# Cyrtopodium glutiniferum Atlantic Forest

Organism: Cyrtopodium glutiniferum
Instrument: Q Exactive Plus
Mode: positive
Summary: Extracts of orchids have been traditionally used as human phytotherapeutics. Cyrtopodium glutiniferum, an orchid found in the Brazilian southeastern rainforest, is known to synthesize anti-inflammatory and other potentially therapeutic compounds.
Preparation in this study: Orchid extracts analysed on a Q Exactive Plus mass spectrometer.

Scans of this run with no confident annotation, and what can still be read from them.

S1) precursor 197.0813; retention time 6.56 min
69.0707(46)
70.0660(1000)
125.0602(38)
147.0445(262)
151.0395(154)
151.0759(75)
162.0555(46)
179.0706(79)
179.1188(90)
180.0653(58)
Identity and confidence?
Mass differences fit C2H6O to 151.0395.

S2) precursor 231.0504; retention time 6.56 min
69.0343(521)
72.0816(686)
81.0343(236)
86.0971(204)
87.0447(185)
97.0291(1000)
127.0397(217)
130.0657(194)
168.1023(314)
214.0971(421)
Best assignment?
Low-mass fragments fit 127.0397 C6H7O3+, 97.0291 C5H5O2+, 87.0447 C4H7O2+, 81.0343 C5H5O+, 69.0343 C4H5O+.

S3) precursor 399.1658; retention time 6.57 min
69.0344(89) <C4H5O+>
85.0292(250) <C4H5O2+>
97.0292(78) <C5H5O2+>
103.0549(263) <C8H7+>
131.0497(1000) <C9H7O+>
132.0529(110)
148.0523(144) <C9H8O2+•>
163.0758(650) <C10H11O2+>
164.0793(79)
237.1130(132) <C13H17O4+ (loss of C6H10O5)>
Annotation?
Tentatively COc1cc(C=CCO)ccc1OC(CO)COC1OC(CO)C(O)C(O)C1O or a related isomer (C19H28O10, [M+H-H2O]+). Confidence 0.50.
Structure candidates for C19H28O10 [M+H-H2O]+, most likely first: COc1cc(C=CCO)ccc1OC(CO)COC1OC(CO)C(O)C(O)C1O, p=8%; COc1cc(C=CCOC(CO)COC2OC(CO)C(O)C(O)C2O)ccc1O, p=4%; other, p=88%

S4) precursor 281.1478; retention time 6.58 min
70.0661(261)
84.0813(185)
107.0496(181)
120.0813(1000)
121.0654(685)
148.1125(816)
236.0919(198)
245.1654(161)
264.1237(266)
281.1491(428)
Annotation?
Formula candidates: C12H22N2NaO4+ (score 0.50, explains 75%). If right, neutral C12H22N2O4, [M+Na]+. If C12H22N2NaO4+: peaks explained: 148.1125 C10H14N+, 121.0654 C8H9O+, 120.0813 C8H10N+, 107.0496 C7H7O+, 84.0813 C5H10N+, 70.0661 C4H8N+.

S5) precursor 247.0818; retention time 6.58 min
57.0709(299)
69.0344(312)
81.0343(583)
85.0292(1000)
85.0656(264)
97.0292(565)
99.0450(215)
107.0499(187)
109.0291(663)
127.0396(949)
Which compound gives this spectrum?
Mass differences fit C6H10O5 to 85.0292. Low-mass fragments fit 127.0396 C6H7O3+, 109.0291 C6H5O2+, 107.0499 C7H7O+, 99.0450 C5H7O2+, 97.0292 C5H5O2+, 85.0656 C5H9O+, 85.0292 C4H5O2+, 81.0343 C5H5O+.

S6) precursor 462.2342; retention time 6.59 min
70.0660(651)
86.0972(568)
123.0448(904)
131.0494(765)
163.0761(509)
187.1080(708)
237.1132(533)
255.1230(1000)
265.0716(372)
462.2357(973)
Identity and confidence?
Low-mass fragments fit 131.0494 C9H7O+, 123.0448 C7H7O2+, 86.0972 C5H12N+. Possible markers: 86.0972 (leucine or isoleucine immonium).

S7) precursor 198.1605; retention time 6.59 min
69.0707(62) <C5H9+ (loss of C5H11N3O)>
70.0660(1000) <C4H8N+ (loss of C6H12N2O)>
74.0973(479) <C4H12N+ (loss of C6H8N2O)>
98.0608(68) <C5H8NO+ (loss of C5H12N2)>
100.0764(151) <C5H10NO+ (loss of C5H10N2)>
121.0766(67) <C7H9N2+ (loss of C3H11NO)>
135.0923(63) <C8H11N2+ (loss of C2H9NO)>
162.0554(259)
163.0871(111)
180.0660(171)
Annotation?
Ion formula probably C10H20N3O+. Another ion of the same compound would help confirm this. Confidence 0.85.

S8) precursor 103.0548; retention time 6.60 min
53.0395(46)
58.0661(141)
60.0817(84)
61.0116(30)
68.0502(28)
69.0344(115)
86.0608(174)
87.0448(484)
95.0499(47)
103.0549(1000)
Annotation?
The ion is C8H7+. May be an in-source fragment.

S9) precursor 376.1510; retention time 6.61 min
70.0660(565) <C4H8N+>
85.0293(245) <C4H5O2+>
86.0971(260) <C5H12N+>
107.0498(1000) <C7H7O+>
109.0766(321) <C6H9N2+>
110.0720(701) <C5H8N3+>
111.0756(262)
129.0553(693) <C6H9O3+>
137.0600(460) <C8H9O2+>
376.1504(800) <precursor>
Annotation?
Ion C18H22N3O6+, likely [M+H]+ of C18H21N3O6; structure open. Likely class: Carboxylic acids and derivatives. A better scan would help confirm this. Confidence 0.78.

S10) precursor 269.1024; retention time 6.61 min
76.0225(30)
79.0550(97) <C6H7+ (loss of C7H10O6)>
105.0013(30)
107.0498(1000) <C7H7O+ (loss of C6H10O5)>
109.0655(33)
122.0276(238)
131.0497(34)
137.0602(44) <C8H9O2+ (loss of C5H8O4)>
138.0638(27)
149.0603(244) <C9H9O2+ (loss of C4H8O4)>
Annotation?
Ion C13H17O6+, likely [M+H]+ of C13H16O6; structure open. Confidence 0.74.

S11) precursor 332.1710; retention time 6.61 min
84.0450(166)
86.0971(164)
98.9850(338)
105.0012(352)
107.0500(580) <C7H7O+>
133.0324(804)
137.0602(1000) <C8H9O2+ (loss of C7H17NO5)>
142.0873(247)
167.0708(967) <C9H11O3+ (loss of C6H15NO4)>
315.1406(169)
Which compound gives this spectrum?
Ion formula probably C15H26NO7+. The call may need more than this one scan. Confidence 0.55.

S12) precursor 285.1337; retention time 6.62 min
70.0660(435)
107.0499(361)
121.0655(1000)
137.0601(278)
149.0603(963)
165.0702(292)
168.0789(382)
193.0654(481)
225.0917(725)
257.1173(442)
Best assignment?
Low-mass fragments fit 121.0655 C8H9O+, 107.0499 C7H7O+.

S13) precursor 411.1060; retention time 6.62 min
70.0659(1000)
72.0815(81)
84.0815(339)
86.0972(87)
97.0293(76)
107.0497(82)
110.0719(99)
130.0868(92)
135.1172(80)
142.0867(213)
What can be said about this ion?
Low-mass fragments fit 142.0867 C7H12NO2+, 135.1172 C10H15+, 130.0868 C6H12NO2+, 110.0719 C5H8N3+, 107.0497 C7H7O+, 97.0293 C5H5O2+, 86.0972 C5H12N+, 84.0815 C5H10N+, 72.0815 C4H10N+, 70.0659 C4H8N+. Possible markers: 84.0815 (lysine or pipecolate immonium), 70.0659 (proline immonium).

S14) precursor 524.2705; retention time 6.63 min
70.0658(261) <C4H8N+>
72.0814(133) <C4H10N+>
84.0815(281) <C5H10N+>
85.0289(115) <C4H5O2+>
86.0971(122) <C5H12N+>
120.0813(90) <C8H10N+>
154.0865(138) <C8H12NO2+>
174.1494(426) <C9H20NO2+>
467.1540(141)
524.2714(1000) <precursor>
Best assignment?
Ion C22H39N5NaO8+, likely [M+Na]+ of C22H39N5O8; structure open. Another ion of the same compound would help confirm this. Confidence 0.89.

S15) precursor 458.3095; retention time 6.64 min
70.0659(186) <C4H8N+>
72.0816(715) <C4H10N+>
86.0972(1000) <C5H12N+>
148.0609(121) <C5H10NO4+>
185.1653(235) <C10H21N2O+>
213.1604(187) <C11H21N2O2+>
232.1299(122) <C9H18N3O4+>
247.1295(414) <C10H19N2O5+>
312.2299(136) <C16H30N3O3+ (loss of C4H10N4O2)>
458.3077(302) <precursor>
Identity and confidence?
Ion formula probably C20H40N7O5+. Confidence 0.60.

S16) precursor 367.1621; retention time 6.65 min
84.0814(106) <C5H10N+>
85.0291(85) <C4H5O2+>
97.0295(85) <C5H5O2+>
107.0498(100) <C7H7O+>
126.0555(77) <C6H8NO2+>
147.0922(367) <C9H11N2+>
245.1294(101) <C14H17N2O2+ (loss of C2H6N2O4)>
281.1505(1000) <C14H21N2O4+ (loss of C2H2N2O2)>
282.1534(158)
350.1332(230)
Identity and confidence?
Ion C16H23N4O6+, likely [M+H]+ of C16H22N4O6; structure open. A better scan would help confirm this. Confidence 0.85.

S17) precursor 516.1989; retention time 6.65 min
70.0660(298) <C4H8N+>
72.0816(280) <C4H10N+>
84.0814(374) <C5H10N+>
86.0971(402) <C5H12N+>
108.0815(205) <C7H10N+>
150.0560(268) <C8H8NO2+>
152.0710(206) <C8H10NO2+>
275.1183(167) <C18H15N2O+>
498.2212(185)
516.1976(1000) <precursor>
Which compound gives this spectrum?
Ion C25H30N3O9+, likely [M+H]+ of C25H29N3O9; structure open. A better scan would help confirm this. Confidence 0.80.
Structure candidates for C25H29N3O9 [M+H]+, most likely first: Cc1ncc(COC2OC(CO)C(O)C(O)C2O)c(C2NC(C(=O)O)Cc3c2[nH]c2ccccc32)c1O (in silico), p=15%; other, p=85%

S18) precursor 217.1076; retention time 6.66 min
57.0337(108) <C3H5O+ (loss of C7H12O4)>
69.0700(678) <C5H9+ (loss of C5H8O5)>
73.0656(123) <C4H9O+ (loss of C6H8O4)>
79.0550(173) <C6H7+ (loss of C4H10O5)>
97.0655(268) <C6H9O+ (loss of C4H8O4)>
143.0708(1000) <C7H11O3+ (loss of C3H6O2)>
144.0827(188)
161.0814(274) <C7H13O4+ (loss of C3H4O)>
172.0760(124)
217.1088(438) <precursor>
Identity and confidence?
Ion C10H17O5+, likely [M+H]+ of C10H16O5; structure open. Confidence 0.75.

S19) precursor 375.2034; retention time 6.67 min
70.0661(90) <C4H8N+>
107.0498(569) <C7H7O+>
110.0719(1000) <C5H8N3+>
127.0395(101) <C6H7O3+>
137.0603(555) <C8H9O2+>
213.0670(84) <C12H9N2O2+ (loss of C7H18N2O2)>
223.1556(76) <C11H19N4O+ (loss of C8H8O3)>
244.0836(573)
269.1620(444) <C12H21N4O3+ (loss of C7H6O)>
375.2041(355) <precursor>
What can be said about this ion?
Ion formula probably C19H27N4O4+. Confidence 0.61.

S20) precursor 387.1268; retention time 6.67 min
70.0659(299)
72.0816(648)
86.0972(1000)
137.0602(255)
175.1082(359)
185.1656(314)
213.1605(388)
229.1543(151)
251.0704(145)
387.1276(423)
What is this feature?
Low-mass fragments fit 86.0972 C5H12N+, 72.0816 C4H10N+, 70.0659 C4H8N+. Possible markers: 86.0972 (leucine or isoleucine immonium), 70.0659 (proline immonium).

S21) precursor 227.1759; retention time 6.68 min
99.0811(162) <C6H11O+ (loss of C6H12N2O)>
100.1128(1000) <C6H14N+ (loss of C6H9NO2)>
121.0654(320) <C8H9O+ (loss of C4H14N2O)>
125.0966(366) <C8H13O+ (loss of C4H10N2O)>
149.0966(304) <C10H13O+ (loss of C2H10N2O)>
151.0395(199)
167.0707(224)
167.1071(250) <C10H15O2+ (loss of C2H8N2)>
177.0551(405)
227.1770(618) <precursor>
Annotation?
Ion formula probably C12H23N2O2+. Confidence 0.80.

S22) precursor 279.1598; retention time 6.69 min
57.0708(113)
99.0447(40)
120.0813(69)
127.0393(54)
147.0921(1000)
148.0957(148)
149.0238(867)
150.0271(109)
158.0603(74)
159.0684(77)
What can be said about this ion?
The ion is C16H23O4+. Some main peaks are unassigned, so the spectrum may be mixed.

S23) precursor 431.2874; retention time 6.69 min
70.0659(371) <C4H8N+>
72.0817(886) <C4H10N+>
84.0816(255) <C5H10N+>
86.0971(1000) <C5H12N+>
106.0657(435) <C7H8N+>
107.0498(729) <C7H7O+>
123.0446(242) <C7H7O2+>
145.0287(210) <C9H5O2+>
177.0550(399) <C10H9O3+>
199.1449(210) <C10H19N2O2+>
What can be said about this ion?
Ion C20H39N4O6+, likely [M+H]+ of C20H38N4O6; structure open. Likely class: Polypeptides. A better scan would help confirm this. Confidence 0.87.

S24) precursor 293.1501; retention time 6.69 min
187.1231(51) <C12H15N2+ (loss of C3H6O4)>
188.1310(64)
215.1185(191) <C13H15N2O+ (loss of C2H6O3)>
216.1262(351) <C13H16N2O+•>
217.1293(60)
229.1358(26)
247.1439(23)
275.1398(1000) <C15H19N2O3+ (loss of H2O)>
276.1432(230)
293.1503(879) <precursor>
What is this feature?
Ion C15H21N2O4+, likely [M+H]+ of C15H20N2O4; structure open. Confidence 0.83.

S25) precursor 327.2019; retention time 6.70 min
89.0604(1000) <C4H9O2+>
90.0637(45)
98.9849(96)
107.0708(54) <C4H11O3+>
133.0864(543) <C6H13O3+ (loss of C8H18O5)>
134.0898(44)
177.0552(54)
177.1127(167) <C8H17O4+ (loss of C6H14O4)>
283.1756(38)
327.2018(387) <precursor>
Which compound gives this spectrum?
[M+H]+ of C14H30O8, probably heptaethylene glycol, OCCOCCOCCOCCOCCOCCOCCO. Likely class: Organooxygen compounds. Confidence 0.78.
Structure candidates for C14H30O8 [M+H]+, most likely first: heptaethylene glycol, OCCOCCOCCOCCOCCOCCOCCO, p=78%; other, p=22%

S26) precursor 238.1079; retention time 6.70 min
89.0605(142) <C4H9O2+ (loss of C8H7NO2)>
91.0550(29)
93.0706(60) <C7H9+ (loss of C5H7NO4)>
121.0654(1000) <C8H9O+ (loss of C4H7NO3)>
122.0687(99)
133.0865(62) <C6H13O3+ (loss of C6H3NO)>
137.0602(22)
220.0975(218) <C12H14NO3+ (loss of H2O)>
221.1009(36)
238.1077(106) <precursor>
Identity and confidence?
[M+H]+ of C12H15NO4, probably 4-[2-(4-hydroxyphenyl)ethylamino]-4-oxobutanoic acid, O=C(O)CCC(=O)NCCc1ccc(O)cc1. Confidence 0.75.
Structure candidates for C12H15NO4 [M+H]+, most likely first: 4-[2-(4-hydroxyphenyl)ethylamino]-4-oxobutanoic acid, O=C(O)CCC(=O)NCCc1ccc(O)cc1, p=75%; other, p=25%

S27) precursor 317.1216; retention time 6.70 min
95.0500(95) <C6H7O+>
107.0499(163) <C7H7O+>
121.0653(672) <C8H9O+ (loss of C4H13NaO7)>
127.0758(79) <C7H11O2+ (loss of C5H11NaO6)>
137.0601(155) <C8H9O2+ (loss of C4H13NaO6)>
139.0758(98) <C8H11O2+ (loss of C4H11NaO6)>
155.0707(83) <C8H11O3+ (loss of C4H11NaO5)>
256.0616(99)
299.1031(82)
317.1213(1000) <precursor>
Annotation?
Ion C12H22NaO8+, likely [M+Na]+ of C12H22O8; structure open. Another ion of the same compound would help confirm this. Confidence 0.80.

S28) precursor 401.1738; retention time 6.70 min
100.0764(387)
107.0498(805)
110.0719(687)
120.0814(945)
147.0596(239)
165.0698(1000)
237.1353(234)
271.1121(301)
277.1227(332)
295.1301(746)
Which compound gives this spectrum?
Low-mass fragments fit 120.0814 C8H10N+, 110.0719 C5H8N3+, 107.0498 C7H7O+, 100.0764 C5H10NO+. Possible markers: 120.0814 (phenylalanine immonium), 110.0719 (histidine immonium).

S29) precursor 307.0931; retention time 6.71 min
84.0816(397) <C5H10N+>
130.0657(570) <C9H8N+ (loss of C5H7NO6)>
132.0449(216) <C8H6NO+ (loss of C6H9NO5)>
149.0238(213) <C8H5O3+ (loss of C6H10N2O3)>
157.0765(760) <C10H9N2+ (loss of C4H6O6)>
158.0605(790) <C10H8NO+ (loss of C4H7NO5)>
175.0874(544) <C10H11N2O+ (loss of C4H4O5)>
261.0874(577) <C13H13N2O4+ (loss of CH2O2)>
272.1037(646)
290.1146(1000)
What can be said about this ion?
Ion C14H15N2O6+, likely [M+H]+ of C14H14N2O6; structure open. Confidence 0.78.

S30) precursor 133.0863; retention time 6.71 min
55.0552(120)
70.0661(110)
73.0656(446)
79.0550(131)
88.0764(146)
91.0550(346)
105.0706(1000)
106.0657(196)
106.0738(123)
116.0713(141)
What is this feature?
Mass differences fit 3 H2O to 79.0550, C2H4O2 to 73.0656. Low-mass fragments fit 88.0764 C4H10NO+, 73.0656 C4H9O+.
